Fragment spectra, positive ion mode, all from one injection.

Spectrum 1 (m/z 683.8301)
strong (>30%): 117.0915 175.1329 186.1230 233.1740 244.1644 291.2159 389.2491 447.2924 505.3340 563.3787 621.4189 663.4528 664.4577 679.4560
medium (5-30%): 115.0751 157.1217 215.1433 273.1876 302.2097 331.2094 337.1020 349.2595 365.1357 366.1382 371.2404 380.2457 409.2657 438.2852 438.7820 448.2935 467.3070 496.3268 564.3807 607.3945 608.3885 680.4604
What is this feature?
Low-mass fragments fit 117.0915 C6H13O2+, 115.0751 C6H11O2+. Formula: undetermined. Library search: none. Retention 764 s.

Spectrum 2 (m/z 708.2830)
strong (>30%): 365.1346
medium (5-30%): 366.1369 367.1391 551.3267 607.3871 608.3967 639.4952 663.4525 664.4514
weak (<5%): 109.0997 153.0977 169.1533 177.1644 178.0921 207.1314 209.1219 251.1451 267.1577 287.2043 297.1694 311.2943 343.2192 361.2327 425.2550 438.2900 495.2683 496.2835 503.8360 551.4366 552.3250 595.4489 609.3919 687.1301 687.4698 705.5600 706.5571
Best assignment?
Best ion formula, uncertain: C40H44NaO10+. The selected precursor is its M+1 isotope peak. Confidence 0.65. Retention 753 s.

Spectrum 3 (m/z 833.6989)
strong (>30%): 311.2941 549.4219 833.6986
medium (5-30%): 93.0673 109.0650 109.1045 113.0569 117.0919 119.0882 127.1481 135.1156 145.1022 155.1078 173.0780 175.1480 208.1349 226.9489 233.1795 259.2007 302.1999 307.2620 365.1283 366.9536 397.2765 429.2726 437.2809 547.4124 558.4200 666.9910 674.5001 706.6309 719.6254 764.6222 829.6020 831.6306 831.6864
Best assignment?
Best ion formula, uncertain: C55H93O5+. Retention 769 s.

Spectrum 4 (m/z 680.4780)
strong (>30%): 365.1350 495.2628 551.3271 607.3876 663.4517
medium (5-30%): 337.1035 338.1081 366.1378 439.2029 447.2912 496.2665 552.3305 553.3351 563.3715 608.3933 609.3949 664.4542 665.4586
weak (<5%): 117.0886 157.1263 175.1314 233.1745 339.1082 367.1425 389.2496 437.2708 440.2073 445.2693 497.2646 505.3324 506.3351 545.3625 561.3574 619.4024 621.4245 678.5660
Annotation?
Likely Tris(2,4-di-tert-butylphenyl)phosphate, CC(C)(C)c1ccc(OP(=O)(Oc2ccc(C(C)(C)C)cc2C(C)(C)C)Oc2ccc(C(C)(C)C)cc2C(C)(C)C)c(C(C)(C)C)c1 (C42H63O4P, [M+NH4]+). Likely class: Organic phosphoric acids and derivatives. This scan alone may not settle the call. Confidence 0.75. Retention 756 s.
Annotated peaks: 439.2029 = C26H32O4P+ | 495.2628 = C30H40O4P+ | 551.3271 = C34H48O4P+ | 607.3876 = C38H56O4P+ loss of C4H11N | 663.4517 = C42H64O4P+ loss of NH3
Structure candidates for C42H63O4P [M+NH4]+, most likely first: Tris(2,4-di-tert-butylphenyl)phosphate, CC(C)(C)c1ccc(OP(=O)(Oc2ccc(C(C)(C)C)cc2C(C)(C)C)Oc2ccc(C(C)(C)C)cc2C(C)(C)C)c(C(C)(C)C)c1: 75% | other: 25%

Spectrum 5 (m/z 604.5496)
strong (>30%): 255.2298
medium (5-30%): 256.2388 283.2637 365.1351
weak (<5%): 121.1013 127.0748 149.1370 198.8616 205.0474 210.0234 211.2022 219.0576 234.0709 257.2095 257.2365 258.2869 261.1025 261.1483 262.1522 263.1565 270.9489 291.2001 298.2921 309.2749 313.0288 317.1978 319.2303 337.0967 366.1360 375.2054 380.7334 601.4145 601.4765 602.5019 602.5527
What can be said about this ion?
Best ion formula, uncertain: C35H74NO6+. Confidence 0.66. Retention 767 s.
Annotated peaks: 255.2298 = C16H31O2+ | 283.2637 = C18H35O2+
Structure candidates for C35H70O6 [M+NH4]+, most likely first: CCCCCCCCCCCCCOCCOCCOCCOCCOC(=O)CCCCCCCCCCCCC (in silico): 17% | other: 83%

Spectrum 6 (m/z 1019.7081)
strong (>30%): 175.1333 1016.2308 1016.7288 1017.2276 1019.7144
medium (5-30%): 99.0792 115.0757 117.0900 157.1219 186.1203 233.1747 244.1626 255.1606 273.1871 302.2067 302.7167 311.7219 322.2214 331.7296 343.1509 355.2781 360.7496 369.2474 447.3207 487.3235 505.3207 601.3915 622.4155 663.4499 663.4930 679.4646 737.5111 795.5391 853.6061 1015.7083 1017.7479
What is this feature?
Low-mass fragments fit 157.1219 C9H17O2+, 115.0757 C6H11O2+. Formula: undetermined. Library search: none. Retention 758 s.

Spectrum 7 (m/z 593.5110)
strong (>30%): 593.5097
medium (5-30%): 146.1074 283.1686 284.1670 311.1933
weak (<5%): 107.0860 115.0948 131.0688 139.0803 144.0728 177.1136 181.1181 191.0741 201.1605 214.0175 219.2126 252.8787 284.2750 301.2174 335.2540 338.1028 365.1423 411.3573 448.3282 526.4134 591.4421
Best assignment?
Best ion formula, uncertain: C35H70NaO5+. Another ion of the same compound would help confirm this. Retention 768 s.

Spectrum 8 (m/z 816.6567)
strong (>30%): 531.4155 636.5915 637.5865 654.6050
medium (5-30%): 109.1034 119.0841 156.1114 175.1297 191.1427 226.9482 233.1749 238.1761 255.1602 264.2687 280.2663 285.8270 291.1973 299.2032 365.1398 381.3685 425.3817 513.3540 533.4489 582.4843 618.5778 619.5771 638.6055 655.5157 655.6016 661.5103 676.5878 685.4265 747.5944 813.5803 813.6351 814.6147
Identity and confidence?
Best ion formula, uncertain: C46H90NO10+. This scan alone may not settle the call. Retention 760 s.

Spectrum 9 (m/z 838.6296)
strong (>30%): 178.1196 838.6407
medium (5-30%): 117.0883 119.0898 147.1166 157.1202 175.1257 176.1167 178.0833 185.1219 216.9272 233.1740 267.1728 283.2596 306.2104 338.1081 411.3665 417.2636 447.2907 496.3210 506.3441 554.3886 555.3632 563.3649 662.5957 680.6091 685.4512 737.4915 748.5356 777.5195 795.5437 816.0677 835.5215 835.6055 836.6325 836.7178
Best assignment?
Neutral losses: C6H8O6 to 662.5957. Low-mass fragments fit 147.1166 C11H15+. Formula: undetermined. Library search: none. Retention 760 s.

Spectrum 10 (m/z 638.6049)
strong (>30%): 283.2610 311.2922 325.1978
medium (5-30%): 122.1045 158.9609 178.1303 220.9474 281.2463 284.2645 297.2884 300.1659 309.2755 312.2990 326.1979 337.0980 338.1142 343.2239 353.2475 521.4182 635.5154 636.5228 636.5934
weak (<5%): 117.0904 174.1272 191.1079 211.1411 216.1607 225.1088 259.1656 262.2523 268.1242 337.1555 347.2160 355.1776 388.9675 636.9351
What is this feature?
Best ion formula, uncertain: C40H80NO4+. Confidence 0.61. Retention 759 s.
Annotated peaks: 117.0904 = C6H13O2+ | 262.2523 = C18H32N+ | 281.2463 = C18H33O2+ | 283.2610 = C18H35O2+ | 311.2922 = C20H39O2+

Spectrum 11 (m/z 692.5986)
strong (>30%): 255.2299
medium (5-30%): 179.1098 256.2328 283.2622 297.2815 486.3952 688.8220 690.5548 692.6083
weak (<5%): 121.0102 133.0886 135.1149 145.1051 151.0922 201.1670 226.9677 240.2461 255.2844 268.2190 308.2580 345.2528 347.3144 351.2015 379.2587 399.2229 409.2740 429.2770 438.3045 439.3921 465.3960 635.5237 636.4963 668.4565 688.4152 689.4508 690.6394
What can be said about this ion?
Formula candidates: C43H82NO3S+ (48% of fragment height). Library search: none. Retention 755 s.

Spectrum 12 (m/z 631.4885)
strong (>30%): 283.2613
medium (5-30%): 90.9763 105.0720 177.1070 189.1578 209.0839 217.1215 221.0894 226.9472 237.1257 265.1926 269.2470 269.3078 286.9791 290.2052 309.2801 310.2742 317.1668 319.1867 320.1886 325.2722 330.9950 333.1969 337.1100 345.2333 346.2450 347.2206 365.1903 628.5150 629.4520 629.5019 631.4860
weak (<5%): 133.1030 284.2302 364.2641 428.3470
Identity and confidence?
Best ion formula, uncertain: C37H68NaO6+. Another ion of the same compound would help confirm this. Confidence 0.65. Retention 753 s.
Annotated peaks: 217.1215 = C14H17O2+ | 237.1257 = C17H17O+ | 269.2470 = C17H33O2+ | 283.2613 = C18H35O2+ | 319.1867 = C17H28NaO4+ | 325.2722 = C20H37O3+ | 347.2206 = C21H31O4+ | 631.4860 = C37H68NaO6+ (precursor)

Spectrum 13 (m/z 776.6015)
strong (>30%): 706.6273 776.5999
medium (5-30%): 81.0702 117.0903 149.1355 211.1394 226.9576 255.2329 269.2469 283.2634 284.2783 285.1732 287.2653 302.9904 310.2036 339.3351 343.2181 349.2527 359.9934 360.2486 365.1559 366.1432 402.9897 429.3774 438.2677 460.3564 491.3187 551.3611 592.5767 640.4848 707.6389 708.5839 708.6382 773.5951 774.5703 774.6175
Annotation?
Best ion formula, uncertain: C44H83NNaO8+. Another ion of the same compound would help confirm this. Retention 750 s.

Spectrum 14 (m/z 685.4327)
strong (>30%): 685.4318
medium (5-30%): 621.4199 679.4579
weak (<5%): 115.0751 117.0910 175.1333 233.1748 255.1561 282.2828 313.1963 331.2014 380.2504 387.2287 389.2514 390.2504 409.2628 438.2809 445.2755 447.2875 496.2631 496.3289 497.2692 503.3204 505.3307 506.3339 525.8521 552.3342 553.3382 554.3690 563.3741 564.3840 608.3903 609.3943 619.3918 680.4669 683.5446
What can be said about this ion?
Ion formula C42H63NaO4P+; adduct and structure open. Another ion of the same compound would help confirm this. Retention 754 s.

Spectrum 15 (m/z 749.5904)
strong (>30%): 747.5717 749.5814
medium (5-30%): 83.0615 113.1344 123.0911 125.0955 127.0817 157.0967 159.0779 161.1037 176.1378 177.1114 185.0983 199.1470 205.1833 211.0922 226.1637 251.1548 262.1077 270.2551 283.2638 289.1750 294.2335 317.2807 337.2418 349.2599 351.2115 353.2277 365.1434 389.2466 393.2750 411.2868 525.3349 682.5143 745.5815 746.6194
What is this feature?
Low-mass fragments fit 157.0967 C7H13N2O2+, 123.0911 C7H11N2+. Formula: undetermined. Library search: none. Retention 762 s.

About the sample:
Species: Homo sapiens
Acquired on: maXis
Study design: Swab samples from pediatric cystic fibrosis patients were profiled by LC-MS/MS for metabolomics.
Method: maXis LC-MS/MS
Clinical group: pediatric cystic fibrosis
Title: Pediatric CF samples
